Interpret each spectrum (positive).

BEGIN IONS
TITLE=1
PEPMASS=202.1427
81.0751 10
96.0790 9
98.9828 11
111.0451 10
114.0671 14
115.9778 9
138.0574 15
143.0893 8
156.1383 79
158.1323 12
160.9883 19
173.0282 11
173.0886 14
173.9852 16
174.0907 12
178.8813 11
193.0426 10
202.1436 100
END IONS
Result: The ion is C10H20NO3+. This scan alone may not settle the call. Observed at 0.5 min.

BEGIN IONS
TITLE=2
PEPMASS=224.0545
132.0800 5
134.0642 7
137.0492 4
139.0597 7
159.9677 9
162.0545 100 C9H8NO2+
163.0574 9
178.0729 8
183.9872 6
186.0510 6
188.0932 5
189.0406 5
203.0935 5
206.0447 25 C10H8NO4+
206.0930 6
218.0023 5
218.0533 7
224.0533 5 C10H10NO5+ (precursor)
END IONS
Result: Best ion formula, uncertain: C10H10NO5+. The call may need more than this one scan. (p = 0.68). Observed at 0.5 min.
Structure candidates for C10H9NO5 [M+H]+, most likely first: 2,3-dihydro-3,5-dihydroxy-2-oxo-3-indoleacetic acid, O=C(O)CC1(O)C(=O)Nc2ccc(O)cc21, p=0.22; not listed, p=0.78

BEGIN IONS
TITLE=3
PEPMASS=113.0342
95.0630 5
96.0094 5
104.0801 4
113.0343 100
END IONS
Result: Best ion formula, uncertain: C4H5N2O2+. Observed at 0.4 min.

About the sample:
Organism or sample type: Mus musculus
MS platform: maXis
Preparation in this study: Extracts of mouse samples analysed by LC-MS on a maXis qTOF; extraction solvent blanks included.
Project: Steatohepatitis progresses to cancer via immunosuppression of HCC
Keywords: HCC, NAFLD, NASH
Accession: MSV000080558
